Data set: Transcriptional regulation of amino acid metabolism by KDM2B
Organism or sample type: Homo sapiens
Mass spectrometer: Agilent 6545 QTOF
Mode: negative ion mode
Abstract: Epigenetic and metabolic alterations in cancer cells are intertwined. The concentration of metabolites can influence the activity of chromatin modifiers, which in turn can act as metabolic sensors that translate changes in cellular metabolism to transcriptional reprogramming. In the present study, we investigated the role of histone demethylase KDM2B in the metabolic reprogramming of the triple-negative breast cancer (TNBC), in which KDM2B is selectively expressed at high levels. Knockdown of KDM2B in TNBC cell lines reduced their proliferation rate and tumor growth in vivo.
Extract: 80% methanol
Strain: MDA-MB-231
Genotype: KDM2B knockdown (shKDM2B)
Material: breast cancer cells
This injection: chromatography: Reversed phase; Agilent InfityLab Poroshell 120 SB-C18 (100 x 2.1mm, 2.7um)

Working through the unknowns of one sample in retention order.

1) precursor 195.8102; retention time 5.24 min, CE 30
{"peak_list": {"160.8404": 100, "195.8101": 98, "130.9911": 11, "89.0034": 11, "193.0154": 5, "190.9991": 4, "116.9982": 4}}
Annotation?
Reads as inorganic or metal-containing ion. The spectrum may be mixed.

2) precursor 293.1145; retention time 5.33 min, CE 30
{"peak_list": {"164.0710": [100, "C9H10NO2-"], "127.0495": [72, "C5H7N2O2-"], "275.1051": 38, "147.0437": [13, "C9H7O2-"], "293.1169": 10, "101.0711": [8, "C4H9N2O-"], "205.1326": [6, "C12H17N2O- (C2O4 lost)"], "128.0342": [5, "C5H6NO3-"], "109.0394": [5, "C5H5N2O-"], "231.1149": 4}}
Which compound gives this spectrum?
[M-H]- of C14H18N2O5; probably 4-amino-4-[(1-carboxy-2-phenylethyl)carbamoyl]butanoic acid, NC(CCC(=O)O)C(=O)NC(Cc1ccccc1)C(=O)O or a near isomer.
Possible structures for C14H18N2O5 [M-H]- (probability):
  4-amino-4-[(1-carboxy-2-phenylethyl)carbamoyl]butanoic acid, NC(CCC(=O)O)C(=O)NC(Cc1ccccc1)C(=O)O: 0.72
  Glutamylphenylalanine, NC(CCC(=O)NC(Cc1ccccc1)C(=O)O)C(=O)O: 0.08
  none of these: 0.20

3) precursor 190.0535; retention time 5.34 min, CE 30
{"peak_list": {"148.0432": [100, "C5H10NO2S- (C2H2O lost)"], "142.0501": [83, "C6H8NO3- (CH4S lost)"], "190.0535": [57, "C7H12NO3S- precursor"], "102.9472": 56, "58.9931": 31, "147.0066": 26, "146.0108": 18, "98.0597": [17, "C5H8NO- (C2H4O2S lost)"], "84.0439": [11, "C4H6NO-"], "112.0385": 10, "101.0036": 8, "57.9968": 7, "89.0042": 6, "116.9982": 6, "111.0075": [5, "C5H3O3- (C2H9NS lost)"], "170.9857": 5}}
What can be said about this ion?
Tentatively N-acetyl-dl-methionine, CSCCC(NC(C)=O)C(=O)O (C7H13NO3S, [M-H]-).
Possible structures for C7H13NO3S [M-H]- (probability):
  N-acetyl-dl-methionine, CSCCC(NC(C)=O)C(=O)O: 0.51
  none of these: 0.49

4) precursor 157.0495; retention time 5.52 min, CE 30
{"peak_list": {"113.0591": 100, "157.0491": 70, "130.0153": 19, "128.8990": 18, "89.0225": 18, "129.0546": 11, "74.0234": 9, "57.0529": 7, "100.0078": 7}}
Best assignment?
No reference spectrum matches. No formula scored well. Mass differences fit CO to 129.0546, CO2 to 113.0591.

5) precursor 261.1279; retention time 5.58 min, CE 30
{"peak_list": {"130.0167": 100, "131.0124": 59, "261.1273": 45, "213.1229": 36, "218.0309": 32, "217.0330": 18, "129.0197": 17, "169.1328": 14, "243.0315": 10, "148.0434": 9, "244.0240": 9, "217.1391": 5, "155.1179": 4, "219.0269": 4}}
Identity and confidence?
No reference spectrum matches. Formula candidates: C11H21N2O3S- (score 0.44, explains 45%). Mass differences fit CH4S to 213.1229.

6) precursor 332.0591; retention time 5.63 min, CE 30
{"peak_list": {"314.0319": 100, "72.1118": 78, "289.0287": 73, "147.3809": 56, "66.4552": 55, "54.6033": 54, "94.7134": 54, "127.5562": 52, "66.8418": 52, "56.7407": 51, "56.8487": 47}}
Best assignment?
Tentative composition C11H15ClN5O3S-. This ion alone may not settle the call. Some main peaks are unassigned, so the spectrum may be mixed.

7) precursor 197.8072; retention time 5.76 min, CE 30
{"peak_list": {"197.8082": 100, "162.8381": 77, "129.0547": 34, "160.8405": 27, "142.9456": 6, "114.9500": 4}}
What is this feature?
Reads as inorganic or metal-containing ion.

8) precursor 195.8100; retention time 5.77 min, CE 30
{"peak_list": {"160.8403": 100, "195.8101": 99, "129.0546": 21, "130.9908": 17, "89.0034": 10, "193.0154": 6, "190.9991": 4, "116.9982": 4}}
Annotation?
Reads as inorganic or metal-containing ion. The spectrum may be mixed.

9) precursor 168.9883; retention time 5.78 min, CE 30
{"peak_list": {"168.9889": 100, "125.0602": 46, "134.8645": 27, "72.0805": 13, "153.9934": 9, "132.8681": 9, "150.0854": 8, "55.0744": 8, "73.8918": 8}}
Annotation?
Reads as inorganic or metal-containing ion. A better scan would help confirm this.

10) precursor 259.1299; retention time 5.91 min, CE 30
{"peak_list": {"128.0345": [100, "C5H6NO3-"], "130.0857": [65, "C6H12NO2-"], "241.1198": 18, "197.1291": 18, "223.1074": [14, "C11H15N2O3- (2 H2O lost)"], "129.0198": 12, "174.9974": 7, "154.9915": 6}}
Annotation?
Tentative composition C11H19N2O5-. This spectrum alone may not be enough to confirm it.

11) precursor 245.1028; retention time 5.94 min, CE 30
{"peak_list": {"87.0074": [100, "C3H3O3-"], "245.1028": [45, "C11H17O6- precursor"], "59.0126": [38, "C2H3O2-"], "185.0811": [32, "C9H13O4- (C2H4O2 lost)"], "180.9877": 21, "199.0730": 16, "143.0705": [16, "C7H11O3-"], "115.0190": 14, "183.1007": [13, "C10H15O3- (CH2O3 lost)"], "201.1133": 11, "88.0388": 7, "114.0229": 6, "101.0036": 6, "75.0074": [6, "C2H3O3-"], "220.9114": 5, "113.0236": [5, "C5H5O3-"], "216.8420": 5, "221.1763": 5, "102.9017": 4, "55.0853": 4, "65.9174": 4}}
What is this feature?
Tentative composition C11H17O6-.

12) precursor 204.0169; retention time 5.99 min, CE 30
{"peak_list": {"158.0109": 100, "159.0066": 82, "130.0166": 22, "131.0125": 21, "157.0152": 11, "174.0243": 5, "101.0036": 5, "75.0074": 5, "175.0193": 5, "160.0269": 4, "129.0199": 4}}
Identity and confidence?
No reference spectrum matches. No formula scored well. Mass differences fit CH2O2 to 158.0109, C2H2O3 to 130.0166.

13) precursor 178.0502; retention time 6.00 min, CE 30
{"peak_list": {"134.0600": [100, "C8H8NO- (CO2 lost)"], "178.0493": [76, "C9H8NO3- precursor"], "101.0036": 26, "141.8675": 13, "135.0638": 6, "175.0040": 4}}
Identity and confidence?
Ion C9H8NO3-, likely [M-H]- of C9H9NO3; structure open.
Possible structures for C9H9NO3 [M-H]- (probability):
  4-Acetamidobenzoic acid, CC(=O)Nc1ccc(C(=O)O)cc1: 0.12
  Hippuric acid, O=C(O)CNC(=O)c1ccccc1: 0.05
  3-(3-amino-5-hydroxyphenyl)prop-2-enoic acid, Nc1cc(O)cc(C=CC(=O)O)c1: 0.04
  none of these: 0.79

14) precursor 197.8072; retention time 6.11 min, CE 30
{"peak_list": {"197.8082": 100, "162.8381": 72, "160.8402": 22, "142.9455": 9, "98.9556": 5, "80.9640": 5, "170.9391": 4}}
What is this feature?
Reads as inorganic or metal-containing ion.

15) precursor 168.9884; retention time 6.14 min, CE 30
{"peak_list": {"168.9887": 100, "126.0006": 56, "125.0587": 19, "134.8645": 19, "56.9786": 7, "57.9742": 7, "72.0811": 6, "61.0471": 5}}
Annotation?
Reads as inorganic or metal-containing ion. A better scan would help confirm this.
